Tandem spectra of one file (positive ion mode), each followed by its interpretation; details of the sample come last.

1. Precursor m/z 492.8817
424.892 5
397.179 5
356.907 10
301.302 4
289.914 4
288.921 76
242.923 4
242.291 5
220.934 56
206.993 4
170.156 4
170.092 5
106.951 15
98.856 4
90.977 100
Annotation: Likely inorganic or metal-containing ion. Confidence 0.80. tR 1.7 min.

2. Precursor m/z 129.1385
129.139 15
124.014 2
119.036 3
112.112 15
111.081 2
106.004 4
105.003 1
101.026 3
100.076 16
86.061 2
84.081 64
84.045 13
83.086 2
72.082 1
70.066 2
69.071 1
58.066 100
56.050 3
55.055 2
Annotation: Likely formula C7H16N2 ([M+H]+, ion C7H17N2+). Class: Organonitrogen compounds. Confidence 0.78. tR 1.7 min.
Fragment ions: 129.139 C7H17N2+ (precursor); 112.112 C7H14N+; 84.081 C5H10N+; 58.066 C3H8N+
Chance of each structure for C7H16N2 [M+H]+: N'-[(E)-but-2-enyl]propane-1,3-diamine, CC=CCNCCCN, p=0.17; N'-(cyclopropylmethyl)propane-1,3-diamine, NCCCNCC1CC1, p=0.05; something else, p=0.78

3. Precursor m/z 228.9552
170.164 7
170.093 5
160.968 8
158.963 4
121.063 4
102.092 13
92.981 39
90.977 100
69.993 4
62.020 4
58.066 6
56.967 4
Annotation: Likely inorganic or metal-containing ion. Confidence 0.80. tR 1.7 min.

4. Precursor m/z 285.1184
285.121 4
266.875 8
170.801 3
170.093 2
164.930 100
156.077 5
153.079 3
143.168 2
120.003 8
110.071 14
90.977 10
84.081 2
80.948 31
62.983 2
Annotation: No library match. No formula scored well. Fragments with one fitting formula: 156.077 C6H10N3O2+, 110.071 C5H8N3+. tR 1.7 min.

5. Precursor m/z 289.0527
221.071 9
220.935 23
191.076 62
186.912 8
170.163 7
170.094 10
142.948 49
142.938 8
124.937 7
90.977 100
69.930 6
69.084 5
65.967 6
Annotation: Likely inorganic or metal-containing ion. Confidence 0.65. tR 1.7 min.

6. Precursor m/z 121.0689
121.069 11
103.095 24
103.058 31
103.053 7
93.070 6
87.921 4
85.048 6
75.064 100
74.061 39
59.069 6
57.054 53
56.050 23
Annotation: Ion formula C4H10NO3+; adduct and structure open. The selected precursor is its M+1 isotope peak. tR 1.7 min.

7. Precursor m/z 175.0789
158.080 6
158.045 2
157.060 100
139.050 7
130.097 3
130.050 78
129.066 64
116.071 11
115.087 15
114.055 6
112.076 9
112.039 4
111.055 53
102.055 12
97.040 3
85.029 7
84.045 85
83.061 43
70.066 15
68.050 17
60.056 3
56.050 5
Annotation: Best ion formula, uncertain: C7H12NO4+. The selected precursor is its M+1 isotope peak. tR 1.8 min.

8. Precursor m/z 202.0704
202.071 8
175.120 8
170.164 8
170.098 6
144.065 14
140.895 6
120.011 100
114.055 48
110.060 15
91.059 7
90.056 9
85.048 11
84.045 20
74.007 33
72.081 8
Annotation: Ion formula C8H12NO5+; adduct and structure open. This ion alone may not settle the call. Much of the strong signal is not assigned to this ion. tR 1.9 min.

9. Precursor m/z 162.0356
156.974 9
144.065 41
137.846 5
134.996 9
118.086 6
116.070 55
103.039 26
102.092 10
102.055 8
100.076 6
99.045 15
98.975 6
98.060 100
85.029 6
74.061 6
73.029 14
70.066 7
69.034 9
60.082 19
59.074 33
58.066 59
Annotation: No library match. No formula scored well. Fragments with one fitting formula: 103.039 C4H7O3+, 99.045 C5H7O2+, 85.029 C4H5O2+, 73.029 C3H5O2+, 69.034 C4H5O+. tR 1.9 min.

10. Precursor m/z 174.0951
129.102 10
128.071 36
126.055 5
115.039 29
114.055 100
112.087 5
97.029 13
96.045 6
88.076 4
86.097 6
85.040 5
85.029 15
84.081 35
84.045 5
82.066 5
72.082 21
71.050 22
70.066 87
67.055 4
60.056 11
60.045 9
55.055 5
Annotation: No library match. No formula scored well. Fragments with one fitting formula: 86.097 C5H12N+, 84.081 C5H10N+, 82.066 C5H8N+. Possible markers: 84.081 (lysine or pipecolate immonium). tR 1.9 min.

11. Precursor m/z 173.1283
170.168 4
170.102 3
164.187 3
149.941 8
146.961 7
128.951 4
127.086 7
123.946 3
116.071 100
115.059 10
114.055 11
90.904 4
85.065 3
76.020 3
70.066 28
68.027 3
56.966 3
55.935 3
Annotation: Ion formula C8H17N2O2+; adduct and structure open. A better scan would help confirm this. Confidence 0.95. tR 2.1 min.
Fragment ions: 127.086 C6H11N2O+; 116.071 C5H10NO2+; 114.055 C5H8NO2+; 70.066 C4H8N+

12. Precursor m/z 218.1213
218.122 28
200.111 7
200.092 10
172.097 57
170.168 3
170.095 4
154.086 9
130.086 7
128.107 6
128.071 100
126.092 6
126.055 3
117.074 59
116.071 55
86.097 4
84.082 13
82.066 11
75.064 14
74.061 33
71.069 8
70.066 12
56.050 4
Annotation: Likely H-thr-pro-oh, CC(O)C(N)C(=O)N1CCCC1C(=O)O or a close isomer (C9H16N2O4, [M+H]+). Class: Carboxylic acids and derivatives. The selected precursor is its M+1 isotope peak. Confidence 0.81. tR 2.2 min.

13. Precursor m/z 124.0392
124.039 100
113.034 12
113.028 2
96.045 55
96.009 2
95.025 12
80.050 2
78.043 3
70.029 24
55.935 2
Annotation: Likely formula C6H5NO2 ([M+H]+, ion C6H6NO2+). Confidence 0.70. tR 2.2 min.
Fragment ions: 124.039 C6H6NO2+ (precursor); 96.045 C5H6NO+; 96.009 C4H2NO2+; 70.029 C3H4NO+
Chance of each structure for C6H5NO2 [M+H]+: Isonicotinic acid, O=C(O)c1ccncc1, p=0.33; something else, p=0.67

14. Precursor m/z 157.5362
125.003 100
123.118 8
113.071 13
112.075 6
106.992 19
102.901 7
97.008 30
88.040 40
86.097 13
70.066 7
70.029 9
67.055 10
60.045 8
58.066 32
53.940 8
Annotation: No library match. No formula scored well. tR 2.2 min.

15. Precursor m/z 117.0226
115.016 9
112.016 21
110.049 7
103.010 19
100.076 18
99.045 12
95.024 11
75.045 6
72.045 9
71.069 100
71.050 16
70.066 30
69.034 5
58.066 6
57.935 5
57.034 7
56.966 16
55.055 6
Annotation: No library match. No formula scored well. tR 2.2 min.

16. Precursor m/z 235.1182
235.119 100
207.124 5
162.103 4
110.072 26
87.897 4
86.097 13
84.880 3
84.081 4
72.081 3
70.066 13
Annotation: [M+H]+ of C11H14N4O2, probably Cyclo(his-pro), O=C1C(Cc2cnc[nH]2)N=C(O)C2CCCN12. Class: Carboxylic acids and derivatives. Confidence 0.88. tR 2.3 min.
Fragment ions: 235.119 C11H15N4O2+ (precursor); 207.124 C10H15N4O+; 162.103 C9H12N3+; 110.072 C5H8N3+ histidine immonium; 86.097 C5H12N+; 84.081 C5H10N+; 72.081 C4H10N+; 70.066 C4H8N+ pyrrolinium (proline/pyrrolidine immonium)
Chance of each structure for C11H14N4O2 [M+H]+: Cyclo(his-pro), O=C1C(Cc2cnc[nH]2)N=C(O)C2CCCN12, p=0.88; something else, p=0.12

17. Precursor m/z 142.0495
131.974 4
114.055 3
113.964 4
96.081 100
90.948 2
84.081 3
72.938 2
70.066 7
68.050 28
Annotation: Ion formula C6H8NO3+; adduct and structure open. This ion alone may not settle the call. tR 2.3 min.

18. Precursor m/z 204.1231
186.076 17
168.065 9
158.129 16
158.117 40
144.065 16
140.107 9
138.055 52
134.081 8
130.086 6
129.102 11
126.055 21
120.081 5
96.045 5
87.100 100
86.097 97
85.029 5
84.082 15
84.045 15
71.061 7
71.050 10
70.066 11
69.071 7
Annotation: Best ion formula, uncertain: C9H18NO4+. Class: Carboxylic acids and derivatives. Confidence 0.54. tR 2.3 min.
Fragment ions: 158.117 C8H16NO2+; 144.065 C6H10NO3+; 140.107 C8H14NO+; 138.055 C7H8NO2+; 134.081 C5H12NO3+; 130.086 C6H12NO2+; 126.055 C6H8NO2+; 120.081 C8H10N+; 96.045 C5H6NO+; 86.097 C5H12N+; 85.029 C4H5O2+; 84.082 C5H10N+; 84.045 C4H6NO+; 71.050 C4H7O+; 70.066 C4H8N+; 69.071 C5H9+

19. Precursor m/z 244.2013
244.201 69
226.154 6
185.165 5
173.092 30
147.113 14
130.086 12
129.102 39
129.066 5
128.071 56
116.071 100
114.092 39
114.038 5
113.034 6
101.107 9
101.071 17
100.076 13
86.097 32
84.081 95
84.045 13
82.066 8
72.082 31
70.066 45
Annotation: Best ion formula, uncertain: C12H26N3O2+. Class: Carboxylic acids and derivatives. Confidence 0.54. tR 2.3 min.
Fragment ions: 244.201 C12H26N3O2+ (precursor); 185.165 C10H21N2O+; 147.113 C6H15N2O2+; 130.086 C6H12NO2+; 129.102 C6H13N2O+; 129.066 C5H9N2O2+; 128.071 C6H10NO2+; 116.071 C5H10NO2+; 114.092 C6H12NO+; 113.034 C4H5N2O2+; 101.107 C5H13N2+; 101.071 C4H9N2O+; 100.076 C5H10NO+; 86.097 C5H12N+; 84.081 C5H10N+; 84.045 C4H6NO+; 82.066 C5H8N+; 72.082 C4H10N+; 70.066 C4H8N+

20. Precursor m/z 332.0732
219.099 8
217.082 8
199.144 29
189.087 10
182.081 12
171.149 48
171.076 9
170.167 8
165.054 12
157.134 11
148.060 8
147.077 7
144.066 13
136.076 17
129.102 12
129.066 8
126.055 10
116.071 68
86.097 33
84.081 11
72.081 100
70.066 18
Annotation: Likely N-Acetylmuramic Acid, CC(=O)NC1C(O)OC(CO)C(O)C1OC(C)C(=O)O or a close isomer (C11H19NO8, [M+K]+). Class: Organooxygen compounds. This ion alone may not settle the call. Confidence 0.82. tR 2.3 min.
Fragment ions: 182.081 C9H12NO3+; 165.054 C9H9O3+; 148.060 C5H10NO4+; 144.066 C6H10NO3+; 136.076 C8H10NO+; 126.055 C6H8NO2+; 116.071 C5H10NO2+; 86.097 C5H12N+; 84.081 C5H10N+; 72.081 C4H10N+; 70.066 C4H8N+

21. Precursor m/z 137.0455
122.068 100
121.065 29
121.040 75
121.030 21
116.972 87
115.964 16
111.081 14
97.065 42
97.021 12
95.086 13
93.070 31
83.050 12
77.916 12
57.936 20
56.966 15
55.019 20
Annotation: Best ion formula, uncertain: C5H5N4O+. The call may need more than this one scan. Much of the strong signal is not assigned to this ion. tR 2.4 min.

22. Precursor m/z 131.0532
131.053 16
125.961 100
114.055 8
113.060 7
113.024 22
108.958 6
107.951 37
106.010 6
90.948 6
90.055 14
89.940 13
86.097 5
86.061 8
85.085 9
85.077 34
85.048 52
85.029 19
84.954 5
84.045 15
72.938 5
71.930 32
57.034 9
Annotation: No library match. No formula scored well. Precursor loses CH2O2 to 85.048. Fragments with one fitting formula: 85.077 C4H9N2+. tR 2.4 min.

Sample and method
Mass spectrometer: Q Exactive
Material: sewage sludge
Method: iterative inclusion list acquisition
Data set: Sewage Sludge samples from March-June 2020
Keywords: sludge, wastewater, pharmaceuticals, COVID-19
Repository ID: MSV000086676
